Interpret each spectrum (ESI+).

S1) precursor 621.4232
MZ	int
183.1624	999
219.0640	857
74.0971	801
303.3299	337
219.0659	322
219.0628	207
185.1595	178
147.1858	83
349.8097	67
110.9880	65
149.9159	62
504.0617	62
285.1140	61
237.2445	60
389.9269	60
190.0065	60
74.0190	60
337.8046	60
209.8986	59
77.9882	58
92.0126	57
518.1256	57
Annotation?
By mass alone: 74.0971 C4H12N+. Formula: undetermined. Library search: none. It comes off at 28 s.

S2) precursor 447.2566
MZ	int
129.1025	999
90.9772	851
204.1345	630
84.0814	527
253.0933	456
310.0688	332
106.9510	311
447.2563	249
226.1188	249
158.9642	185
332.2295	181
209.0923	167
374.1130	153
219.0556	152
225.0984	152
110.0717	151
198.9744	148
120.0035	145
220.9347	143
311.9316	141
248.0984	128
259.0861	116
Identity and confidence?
By mass alone: 129.1025 C6H13N2O+, 110.0717 C5H8N3+, 84.0814 C5H10N+. Formula: undetermined. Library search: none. It comes off at 80 s.

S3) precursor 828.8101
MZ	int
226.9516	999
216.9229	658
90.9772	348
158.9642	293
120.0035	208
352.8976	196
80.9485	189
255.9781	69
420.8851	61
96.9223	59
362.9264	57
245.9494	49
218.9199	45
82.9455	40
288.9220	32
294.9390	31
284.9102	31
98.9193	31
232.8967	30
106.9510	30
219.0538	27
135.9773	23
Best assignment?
Probably not a sample metabolite as such: salt cluster ion, C11H11O22ClNa13+. It comes off at 83 s.

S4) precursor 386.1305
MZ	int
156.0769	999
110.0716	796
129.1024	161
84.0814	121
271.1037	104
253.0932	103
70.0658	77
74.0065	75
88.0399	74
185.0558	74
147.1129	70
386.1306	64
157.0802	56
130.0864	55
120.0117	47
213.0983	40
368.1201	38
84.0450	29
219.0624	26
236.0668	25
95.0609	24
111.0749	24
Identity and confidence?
Ion C14H20N5O8+, likely [M+H]+ of C14H19N5O8; structure open. It comes off at 95 s.
Fragment ions: 386.1306 precursor; 271.1037 C10H15N4O5+; 185.0558 C7H9N2O4+; 156.0769 C6H10N3O2+; 147.1129 C6H15N2O2+; 130.0864 C6H12NO2+; 129.1024 C6H13N2O+; 110.0716 C5H8N3+; 88.0399 C3H6NO2+; 84.0814 C5H10N+; 70.0658 C4H8N+
Candidates for C14H19N5O8 [M+H]+, with the chance of each: NC(CC(=O)O)C(=O)NC(CC(=O)O)C(=O)NC(Cc1cnc[nH]1)C(=O)O: 0.20; NC(CC(=O)NC(CC(=O)NC(Cc1cnc[nH]1)C(=O)O)C(=O)O)C(=O)O (in silico): 0.04; not listed: 0.76

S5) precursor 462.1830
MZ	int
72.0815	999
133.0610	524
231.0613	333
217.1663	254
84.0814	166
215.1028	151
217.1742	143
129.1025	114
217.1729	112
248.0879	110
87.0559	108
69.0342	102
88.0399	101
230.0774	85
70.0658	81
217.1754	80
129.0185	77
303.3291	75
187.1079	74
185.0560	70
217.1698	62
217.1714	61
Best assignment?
Best ion formula, uncertain: C17H28N5O10+. It comes off at 101 s.
Fragment ions: 248.0879 C8H14N3O6+; 231.0613 C8H11N2O6+; 230.0774 C8H12N3O5+; 217.1714 C14H21N2+; 217.1698 C14H21N2+; 217.1663 C9H21N4O2+; 215.1028 C9H15N2O4+; 187.1079 C8H15N2O3+; 185.0560 C7H9N2O4+; 133.0610 C4H9N2O3+; 129.1025 C6H13N2O+; 129.0185 C5H5O4+; 88.0399 C3H6NO2+; 87.0559 C3H7N2O+; 84.0814 C5H10N+; 72.0815 C4H10N+; 70.0658 C4H8N+; 69.0342 C4H5O+

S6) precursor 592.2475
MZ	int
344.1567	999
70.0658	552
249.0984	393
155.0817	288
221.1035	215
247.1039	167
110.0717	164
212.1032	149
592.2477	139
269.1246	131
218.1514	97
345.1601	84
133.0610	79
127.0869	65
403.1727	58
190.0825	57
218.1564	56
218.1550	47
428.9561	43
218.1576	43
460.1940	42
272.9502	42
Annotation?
By mass alone: 155.0817 C7H11N2O2+, 127.0869 C6H11N2O+, 110.0717 C5H8N3+, 70.0658 C4H8N+. Formula: undetermined. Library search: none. It comes off at 117 s.

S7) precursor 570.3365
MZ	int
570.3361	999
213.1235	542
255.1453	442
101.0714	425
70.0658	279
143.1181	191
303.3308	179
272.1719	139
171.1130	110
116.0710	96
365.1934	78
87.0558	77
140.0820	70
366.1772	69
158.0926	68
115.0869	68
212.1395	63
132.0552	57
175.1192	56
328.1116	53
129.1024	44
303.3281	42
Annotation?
By mass alone: 158.0926 C6H12N3O2+, 143.1181 C7H15N2O+, 140.0820 C6H10N3O+, 129.1024 C6H13N2O+, 116.0710 C5H10NO2+, 115.0869 C5H11N2O+, 101.0714 C4H9N2O+, 87.0558 C3H7N2O+, 70.0658 C4H8N+. Formula: undetermined. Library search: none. It comes off at 182 s.

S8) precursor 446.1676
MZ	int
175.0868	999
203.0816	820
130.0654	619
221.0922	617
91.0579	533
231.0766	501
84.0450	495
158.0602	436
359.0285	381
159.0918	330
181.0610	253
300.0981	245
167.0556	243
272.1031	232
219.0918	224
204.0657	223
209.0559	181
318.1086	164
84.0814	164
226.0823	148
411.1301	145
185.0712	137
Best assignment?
Ion C20H24N5O7+, likely [M+H]+ of C20H23N5O7; structure open. It comes off at 188 s.
Fragment ions: 411.1301 C20H19N4O6+ (loss of H2O + NH3); 318.1086 C15H16N3O5+; 300.0981 C15H14N3O4+; 272.1031 C14H14N3O3+; 231.0766 C12H11N2O3+; 226.0823 C9H12N3O4+; 221.0922 C11H13N2O3+; 219.0918 C15H11N2+; 209.0559 C9H9N2O4+; 204.0657 C11H10NO3+; 203.0816 C11H11N2O2+; 185.0712 C11H9N2O+; 181.0610 C8H9N2O3+; 175.0868 C10H11N2O+; 167.0556 C5H11O6+; 159.0918 C10H11N2+; 158.0602 C10H8NO+; 130.0654 C9H8N+; 84.0814 C5H10N+; 84.0450 C4H6NO+
Candidates for C20H23N5O7 [M+H]+, with the chance of each: NC(=O)CC(NC(=O)C1CCC(=O)N1)C(=O)NC(Cc1c[nH]c2ccc(O)cc12)C(=O)O (in silico): 0.10; not listed: 0.90

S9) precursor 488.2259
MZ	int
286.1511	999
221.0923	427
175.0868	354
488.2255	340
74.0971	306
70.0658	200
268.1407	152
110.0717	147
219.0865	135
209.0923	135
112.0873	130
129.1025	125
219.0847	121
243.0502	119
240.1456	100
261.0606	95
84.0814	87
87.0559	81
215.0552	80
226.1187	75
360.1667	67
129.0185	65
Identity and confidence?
Ion C22H30N7O6+, likely [M+H]+ of C22H29N7O6; structure open. It comes off at 190 s.
Fragment ions: 488.2255 precursor; 360.1667 C17H22N5O4+; 286.1511 C11H20N5O4+; 268.1407 C11H18N5O3+; 226.1187 C10H16N3O3+; 221.0923 C11H13N2O3+; 219.0865 C9H15O6+; 215.0552 C9H11O6+; 209.0923 C10H13N2O3+; 175.0868 C10H11N2O+; 129.1025 C6H13N2O+; 129.0185 C5H5O4+; 112.0873 C5H10N3+; 110.0717 C5H8N3+; 87.0559 C3H7N2O+; 84.0814 C5H10N+; 74.0971 C4H12N+; 70.0658 C4H8N+
Candidates for C22H29N7O6 [M+H]+, with the chance of each: N=C(N)NCCCC(NC(=O)C1CCC(=O)N1)C(=O)NC(Cc1c[nH]c2ccc(O)cc12)C(=O)O (in silico): 0.21; not listed: 0.79

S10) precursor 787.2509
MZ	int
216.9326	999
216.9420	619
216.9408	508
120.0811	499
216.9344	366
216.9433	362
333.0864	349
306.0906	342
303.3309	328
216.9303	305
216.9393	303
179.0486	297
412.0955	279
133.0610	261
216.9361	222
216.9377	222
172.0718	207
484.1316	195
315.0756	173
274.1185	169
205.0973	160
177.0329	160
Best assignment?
By mass alone: 172.0718 C6H10N3O3+, 120.0811 C8H10N+. Formula: undetermined. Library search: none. It comes off at 214 s.

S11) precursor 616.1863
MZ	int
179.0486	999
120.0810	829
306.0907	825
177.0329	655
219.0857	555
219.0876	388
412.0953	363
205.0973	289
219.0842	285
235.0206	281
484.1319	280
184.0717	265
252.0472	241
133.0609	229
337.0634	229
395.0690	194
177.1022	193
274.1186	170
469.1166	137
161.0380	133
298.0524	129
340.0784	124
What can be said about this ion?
By mass alone: 120.0810 C8H10N+. Formula: undetermined. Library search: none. It comes off at 215 s.

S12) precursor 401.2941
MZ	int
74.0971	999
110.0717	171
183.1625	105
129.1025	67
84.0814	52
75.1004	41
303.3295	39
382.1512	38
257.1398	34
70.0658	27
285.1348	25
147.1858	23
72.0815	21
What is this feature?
By mass alone: 129.1025 C6H13N2O+, 110.0717 C5H8N3+, 84.0814 C5H10N+, 74.0971 C4H12N+. Formula: undetermined. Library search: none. It comes off at 300 s.

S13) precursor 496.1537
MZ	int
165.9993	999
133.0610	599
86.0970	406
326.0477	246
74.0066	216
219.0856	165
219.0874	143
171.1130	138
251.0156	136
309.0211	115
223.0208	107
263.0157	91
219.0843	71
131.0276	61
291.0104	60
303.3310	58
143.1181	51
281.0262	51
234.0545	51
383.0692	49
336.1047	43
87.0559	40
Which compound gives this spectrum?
By mass alone: 143.1181 C7H15N2O+, 86.0970 C5H12N+. Formula: undetermined. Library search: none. It comes off at 314 s.

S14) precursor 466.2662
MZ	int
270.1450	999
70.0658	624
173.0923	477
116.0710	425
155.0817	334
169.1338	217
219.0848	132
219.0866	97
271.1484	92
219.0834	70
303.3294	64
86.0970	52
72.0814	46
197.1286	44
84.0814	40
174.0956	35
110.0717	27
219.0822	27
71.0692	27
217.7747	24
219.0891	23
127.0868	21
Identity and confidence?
Ion C22H36N5O6+, likely [M+H]+ of C22H35N5O6; structure open. It comes off at 343 s.
Fragment ions: 270.1450 C12H20N3O4+; 219.0866 C9H15O6+; 197.1286 C10H17N2O2+; 173.0923 C7H13N2O3+; 169.1338 C9H17N2O+; 155.0817 C7H11N2O2+; 116.0710 C5H10NO2+; 86.0970 C5H12N+; 84.0814 C5H10N+; 72.0814 C4H10N+; 70.0658 C4H8N+
Candidates for C22H35N5O6 [M+H]+, with the chance of each: CC(C)C(NC(=O)C1CCCN1)C(=O)NCC(=O)N1CCCC1C(=O)N1CCCC1C(=O)O (in silico): 0.13; not listed: 0.87

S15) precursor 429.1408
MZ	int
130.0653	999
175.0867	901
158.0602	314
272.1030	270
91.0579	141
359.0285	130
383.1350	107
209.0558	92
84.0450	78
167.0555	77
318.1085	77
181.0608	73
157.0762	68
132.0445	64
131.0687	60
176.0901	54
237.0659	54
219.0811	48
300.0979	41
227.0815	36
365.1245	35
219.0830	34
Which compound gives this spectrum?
Ranked ion formulas (unconfirmed): C20H21N4O7+ (83% of fragment height). Top candidate: [M+H]+ of C20H20N4O7. If C20H21N4O7+: assigned ions: 383.1350 C19H19N4O5+, 318.1085 C15H16N3O5+, 300.0979 C15H14N3O4+, 272.1030 C14H14N3O3+, 237.0659 C14H9N2O2+, 219.0811 C16H11O+, 209.0558 C9H9N2O4+, 181.0608 C8H9N2O3+, 175.0867 C10H11N2O+, 167.0555 C5H11O6+, 158.0602 C10H8NO+, 157.0762 C10H9N2+, 132.0445 C8H6NO+, 130.0653 C9H8N+, 84.0450 C4H6NO+. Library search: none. It comes off at 367 s.

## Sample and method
Sample origin: Vipera
MS platform: Q Exactive HF
Preparation in this study: Venom samples analysed native or reduced with TCEP; top-down LC-MS/MS on Q Exactive HF.
Material: venom
Treatment: native (not reduced)
Project: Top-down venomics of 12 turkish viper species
Tags: Venom, Top-down proteomics, Top-down venomics
Accession: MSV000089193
